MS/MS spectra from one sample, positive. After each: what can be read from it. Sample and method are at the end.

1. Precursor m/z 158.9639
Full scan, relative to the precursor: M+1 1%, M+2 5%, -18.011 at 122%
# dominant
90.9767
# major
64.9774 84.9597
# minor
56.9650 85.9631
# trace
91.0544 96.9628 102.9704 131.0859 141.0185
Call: Reads as inorganic or metal-containing ion. Estimated probability 0.80. RT 10.9 min. CE 60.

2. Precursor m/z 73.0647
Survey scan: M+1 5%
# dominant
73.0649 [C4H9O+ (precursor)]
# major
55.0545 [C4H7+ loss of H2O]
# trace
53.0389 57.0337 58.0415
Call: C4H9O+; most likely C4H8O as [M+H]+. No structure assigned. Class: Organooxygen compounds. Estimated probability 0.95. RT 10.9 min. CE 60.
Structure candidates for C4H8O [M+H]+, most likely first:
- 0.33 Butanone, CCC(C)=O
- 0.11 2-methylpropanal, CC(C)C=O
- 0.56 other

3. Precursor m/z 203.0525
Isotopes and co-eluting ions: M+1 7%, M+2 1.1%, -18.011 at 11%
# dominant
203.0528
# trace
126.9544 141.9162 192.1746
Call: Reads as inorganic or metal-containing ion. A better scan would help confirm this. Estimated probability 0.78. RT 11.0 min. CE 60.

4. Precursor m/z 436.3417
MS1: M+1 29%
# dominant
149.0235 [C8H5O3+]
# minor
57.0701 [C4H9+] 65.0386 [C5H5+] 71.0856 [C5H11+] 121.0286 [C7H5O2+] 167.0341 [C8H7O4+]
# trace
121.0390
Call: [M+NH4]+ of C26H42O4; probably Diisononyl phthalate, CC(C)CCCCCCOC(=O)c1ccccc1C(=O)OCCCCCCC(C)C or a near isomer. Class: Benzene and substituted derivatives. Estimated probability 0.79. RT 11.1 min. CE 60.
Structure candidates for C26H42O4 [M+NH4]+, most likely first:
- 0.79 Diisononyl phthalate, CC(C)CCCCCCOC(=O)c1ccccc1C(=O)OCCCCCCC(C)C
- 0.06 Bis(3,5,5-trimethylhexyl) phthalate, CC(CCOC(=O)c1ccccc1C(=O)OCCC(C)CC(C)(C)C)CC(C)(C)C
- 0.04 Dinonyl phthalate, CCCCCCCCCOC(=O)c1ccccc1C(=O)OCCCCCCCCC
- 0.11 other

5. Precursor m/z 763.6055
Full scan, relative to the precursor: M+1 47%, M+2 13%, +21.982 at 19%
# dominant
393.2983 [C22H42NaO4+]
# trace
281.1729
Call: Ion formula C44H84NaO8+; adduct and structure open. Class: Fatty Acyls. Estimated probability 0.98. RT 11.1 min. CE 60.

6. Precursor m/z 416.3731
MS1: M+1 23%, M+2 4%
# dominant
56.9650 57.0699 [C4H9+] 71.0854 [C5H11+] 90.9771 129.0554 [C6H9O3+] 147.0661 [C6H11O4+] 203.0242 268.0578
Call: Tentative composition C24H50NO4+. Class: Fatty Acyls. A better scan would help confirm this. Estimated probability 0.89. RT 11.1 min. CE 60.
Structure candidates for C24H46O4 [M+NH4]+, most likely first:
- 0.12 Dilauroyl peroxide, CCCCCCCCCCCC(=O)OOC(=O)CCCCCCCCCCC
- 0.03 6-octadecoxy-6-oxohexanoic acid, CCCCCCCCCCCCCCCCCCOC(=O)CCCCC(=O)O
- 0.85 other

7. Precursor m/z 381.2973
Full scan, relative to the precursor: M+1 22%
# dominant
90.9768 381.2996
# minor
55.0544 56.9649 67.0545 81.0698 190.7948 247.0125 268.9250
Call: Low-mass fragments fit 81.0698 C6H9+, 67.0545 C5H7+, 55.0544 C4H7+. No formula scored well. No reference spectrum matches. RT 11.1 min. CE 60.

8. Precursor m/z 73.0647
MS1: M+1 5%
# dominant
73.0649 [C4H9O+ (precursor)]
# major
55.0545 [C4H7+ loss of H2O]
# trace
53.0388 57.0336 [C3H5O+ loss of CH4] 58.0415
Call: C4H9O+; most likely C4H8O as [M+H]+. No structure assigned. Class: Organooxygen compounds. Estimated probability 0.95. RT 11.1 min. CE 60.
Structure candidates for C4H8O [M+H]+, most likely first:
- 0.33 Butanone, CCC(C)=O
- 0.11 2-methylpropanal, CC(C)C=O
- 0.56 other

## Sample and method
Organism or sample type: Cormus domestica
MS platform: Thermo Q Exactive Orbitrap
Material: fruit
Method: positive mode, data-dependent top5 MS2
Extract: ethanol:water 4:1
Time: T3 (ripening stage 3)
This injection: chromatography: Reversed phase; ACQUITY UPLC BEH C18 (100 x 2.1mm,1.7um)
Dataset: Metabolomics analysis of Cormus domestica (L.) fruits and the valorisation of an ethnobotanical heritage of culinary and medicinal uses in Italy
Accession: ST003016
